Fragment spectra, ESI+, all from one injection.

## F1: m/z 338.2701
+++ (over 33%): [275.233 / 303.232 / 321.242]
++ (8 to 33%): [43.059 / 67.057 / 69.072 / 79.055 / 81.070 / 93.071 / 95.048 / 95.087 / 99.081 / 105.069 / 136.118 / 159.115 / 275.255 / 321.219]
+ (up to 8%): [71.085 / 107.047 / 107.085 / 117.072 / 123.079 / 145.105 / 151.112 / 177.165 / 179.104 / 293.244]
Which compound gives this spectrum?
The ion is C20H36NO3+. This scan alone may not settle the call. Estimated probability 0.93. Retention time: 6.6 min.
Assigned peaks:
71.085 = C5H11+
79.055 = C6H7+
81.070 = C6H9+
93.071 = C7H9+
95.048 = C6H7O+
95.087 = C7H11+
99.081 = C6H11O+
105.069 = C8H9+
107.085 = C8H11+
151.112 = C10H15O+
159.115 = C12H15+
303.232 = C20H31O2+ (loss of H2O + NH3)
321.242 = C20H33O3+ (loss of NH3)

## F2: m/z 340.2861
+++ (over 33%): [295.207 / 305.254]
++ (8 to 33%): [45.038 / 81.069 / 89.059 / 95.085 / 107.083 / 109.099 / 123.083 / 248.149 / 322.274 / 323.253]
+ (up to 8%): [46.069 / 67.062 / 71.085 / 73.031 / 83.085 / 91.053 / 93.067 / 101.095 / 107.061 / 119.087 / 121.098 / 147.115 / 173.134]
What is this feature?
Best ion formula, uncertain: C20H38NO3+. Some main peaks are unassigned, so the spectrum may be mixed. Retention time: 6.6 min.

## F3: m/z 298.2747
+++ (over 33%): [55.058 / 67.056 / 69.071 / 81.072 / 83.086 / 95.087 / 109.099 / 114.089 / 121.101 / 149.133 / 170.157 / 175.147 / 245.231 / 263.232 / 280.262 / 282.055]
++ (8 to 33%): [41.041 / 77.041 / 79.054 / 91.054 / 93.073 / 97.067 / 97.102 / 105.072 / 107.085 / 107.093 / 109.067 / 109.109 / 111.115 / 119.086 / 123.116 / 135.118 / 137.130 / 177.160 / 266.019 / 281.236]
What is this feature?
The ion is C18H36NO2+. This scan alone may not settle the call. Some main peaks are unassigned, so the spectrum may be mixed. Retention time: 6.6 min.

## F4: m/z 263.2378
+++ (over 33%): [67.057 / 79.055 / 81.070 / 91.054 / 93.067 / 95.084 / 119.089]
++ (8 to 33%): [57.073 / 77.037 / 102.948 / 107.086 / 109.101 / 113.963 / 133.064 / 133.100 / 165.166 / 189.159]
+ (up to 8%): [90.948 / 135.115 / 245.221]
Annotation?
Small ions: 109.101 C8H13+, 107.086 C8H11+, 81.070 C6H9+, 79.055 C6H7+. Formula: undetermined. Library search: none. Retention time: 6.6 min.

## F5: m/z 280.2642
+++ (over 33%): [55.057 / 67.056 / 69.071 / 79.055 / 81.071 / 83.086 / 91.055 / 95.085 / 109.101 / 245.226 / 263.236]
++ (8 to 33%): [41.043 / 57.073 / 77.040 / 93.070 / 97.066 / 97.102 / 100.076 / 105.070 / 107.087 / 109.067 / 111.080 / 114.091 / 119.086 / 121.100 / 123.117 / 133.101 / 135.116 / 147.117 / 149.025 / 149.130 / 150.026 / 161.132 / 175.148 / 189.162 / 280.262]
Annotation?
Tentatively the lipid FA 18:2 amide (C18H33NO, [M+H]+). Estimated probability 0.66. Retention time: 6.6 min.
Assigned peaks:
69.071 = C5H9+
79.055 = C6H7+
81.071 = C6H9+
83.086 = C6H11+
91.055 = C7H7+
93.070 = C7H9+
95.085 = C7H11+
97.066 = C6H9O+
97.102 = C7H13+
100.076 = C5H10NO+
105.070 = C8H9+
107.087 = C8H11+
109.101 = C8H13+
111.080 = C7H11O+
114.091 = C6H12NO+
119.086 = C9H11+
121.100 = C9H13+
123.117 = C9H15+
133.101 = C10H13+
135.116 = C10H15+
147.117 = C11H15+
245.226 = C18H29+ (loss of H2O + NH3)
263.236 = C18H31O+ (loss of NH3)
280.262 = precursor

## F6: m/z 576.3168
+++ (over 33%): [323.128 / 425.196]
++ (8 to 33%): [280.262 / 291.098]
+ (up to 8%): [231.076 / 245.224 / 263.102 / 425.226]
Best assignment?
Best ion formula, uncertain: C31H46NO9+. Some main peaks are unassigned, so the spectrum may be mixed. Retention time: 6.6 min.

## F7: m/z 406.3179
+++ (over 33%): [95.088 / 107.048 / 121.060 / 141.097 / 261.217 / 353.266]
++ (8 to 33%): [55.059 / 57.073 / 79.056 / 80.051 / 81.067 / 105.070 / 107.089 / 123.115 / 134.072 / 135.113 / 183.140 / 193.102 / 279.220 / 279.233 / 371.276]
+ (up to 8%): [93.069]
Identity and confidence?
Small ions: 105.070 C8H9+, 80.051 C5H6N+. Formula: undetermined. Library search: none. Retention time: 6.7 min.

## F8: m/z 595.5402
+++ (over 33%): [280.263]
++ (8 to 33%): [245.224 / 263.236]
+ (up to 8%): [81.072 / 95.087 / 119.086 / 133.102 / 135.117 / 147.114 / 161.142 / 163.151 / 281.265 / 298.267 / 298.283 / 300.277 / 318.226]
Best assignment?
Best ion formula, uncertain: C36H71N2O4+. Estimated probability 0.65. Retention time: 6.7 min.
Assigned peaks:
245.224 = C13H29N2O2+
263.236 = C18H31O+
280.263 = C18H34NO+

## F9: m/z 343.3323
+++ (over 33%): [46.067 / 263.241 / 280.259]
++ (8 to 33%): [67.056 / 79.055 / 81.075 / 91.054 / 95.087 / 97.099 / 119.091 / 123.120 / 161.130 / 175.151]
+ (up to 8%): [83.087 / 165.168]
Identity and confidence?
Small ions: 95.087 C7H11+, 79.055 C6H7+. Formula: undetermined. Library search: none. Retention time: 6.7 min.

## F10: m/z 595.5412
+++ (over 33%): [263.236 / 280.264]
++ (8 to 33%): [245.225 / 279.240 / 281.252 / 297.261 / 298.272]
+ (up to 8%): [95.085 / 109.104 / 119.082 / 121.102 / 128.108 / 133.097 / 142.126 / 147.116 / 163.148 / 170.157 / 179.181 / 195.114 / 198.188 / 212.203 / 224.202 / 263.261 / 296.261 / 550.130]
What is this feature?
Best ion formula, uncertain: C36H71N2O4+. Estimated probability 0.65. Retention time: 6.7 min.
Assigned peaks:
95.085 = C7H11+
163.148 = C12H19+
179.181 = C13H23+
245.225 = C18H29+
263.236 = C18H31O+
279.240 = C17H31N2O+
280.264 = C18H34NO+
298.272 = C18H36NO2+

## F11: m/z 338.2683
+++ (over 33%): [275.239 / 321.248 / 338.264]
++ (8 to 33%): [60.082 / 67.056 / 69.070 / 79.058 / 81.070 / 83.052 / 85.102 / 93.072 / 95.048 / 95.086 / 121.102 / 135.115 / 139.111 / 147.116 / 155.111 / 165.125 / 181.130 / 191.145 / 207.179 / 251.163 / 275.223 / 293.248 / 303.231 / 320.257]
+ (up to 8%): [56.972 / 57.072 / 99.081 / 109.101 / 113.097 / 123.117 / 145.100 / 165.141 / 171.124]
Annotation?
The ion is C20H36NO3+. This scan alone may not settle the call. Estimated probability 0.98. Retention time: 6.7 min.
Assigned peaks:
69.070 = C5H9+
81.070 = C6H9+
85.102 = C6H13+
95.048 = C6H7O+
95.086 = C7H11+
99.081 = C6H11O+
109.101 = C8H13+
113.097 = C7H13O+
121.102 = C9H13+
123.117 = C9H15+
139.111 = C9H15O+
147.116 = C11H15+
191.145 = C13H19O+
251.163 = C15H23O3+ (loss of C5H13N)
275.239 = C19H31O+ (loss of CH5NO2)
293.248 = C19H33O2+ (loss of CH3NO)
303.231 = C20H31O2+ (loss of H2O + NH3)
320.257 = C20H34NO2+ (loss of H2O)

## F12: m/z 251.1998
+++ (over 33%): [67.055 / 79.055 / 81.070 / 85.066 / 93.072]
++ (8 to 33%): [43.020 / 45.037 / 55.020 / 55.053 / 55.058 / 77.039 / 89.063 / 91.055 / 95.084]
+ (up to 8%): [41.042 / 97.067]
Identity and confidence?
C16H27O2+; most likely C16H26O2 as [M+H]+. No structure assigned. Estimated probability 0.89. Retention time: 6.7 min.
Assigned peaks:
67.055 = C5H7+
77.039 = C6H5+
79.055 = C6H7+
81.070 = C6H9+
85.066 = C5H9O+
91.055 = C7H7+

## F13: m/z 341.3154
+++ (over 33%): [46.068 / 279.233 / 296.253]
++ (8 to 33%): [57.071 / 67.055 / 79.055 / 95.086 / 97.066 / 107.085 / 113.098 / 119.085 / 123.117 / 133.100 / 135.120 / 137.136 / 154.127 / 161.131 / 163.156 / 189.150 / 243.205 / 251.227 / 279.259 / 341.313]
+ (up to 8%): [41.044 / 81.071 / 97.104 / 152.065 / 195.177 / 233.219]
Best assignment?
Small ions: 123.117 C9H15+, 95.086 C7H11+, 81.071 C6H9+, 79.055 C6H7+, 67.055 C5H7+, 57.071 C4H9+. Formula: undetermined. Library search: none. Retention time: 6.8 min.

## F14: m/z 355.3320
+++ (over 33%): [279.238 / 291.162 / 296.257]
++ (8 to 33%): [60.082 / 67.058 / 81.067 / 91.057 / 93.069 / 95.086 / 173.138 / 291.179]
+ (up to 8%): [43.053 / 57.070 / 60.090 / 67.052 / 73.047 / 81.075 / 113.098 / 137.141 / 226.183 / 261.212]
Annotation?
Best ion formula, uncertain: C21H43N2O2+. Some main peaks are unassigned, so the spectrum may be mixed. Retention time: 6.8 min.

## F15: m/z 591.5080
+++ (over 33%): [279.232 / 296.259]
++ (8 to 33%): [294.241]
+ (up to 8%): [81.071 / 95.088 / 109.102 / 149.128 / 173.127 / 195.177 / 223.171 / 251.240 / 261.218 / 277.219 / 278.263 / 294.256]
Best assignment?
Best ion formula, uncertain: C36H67N2O4+. Another ion of the same compound would help confirm this. Estimated probability 0.83. Retention time: 6.8 min.
Assigned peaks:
261.218 = C13H29N2O3+
279.232 = C18H31O2+
294.241 = C18H32NO2+
296.259 = C18H34NO2+

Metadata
Source given for the study: unidentified soil organisms
Acquired on: TripleTOF 5600
Study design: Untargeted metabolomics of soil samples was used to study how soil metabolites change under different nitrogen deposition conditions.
Material: soil
Method: positive mode, TripleTOF 5600
Project: Nitrogen deposition soil samples
Tags: untargeted soil metabolomics
MassIVE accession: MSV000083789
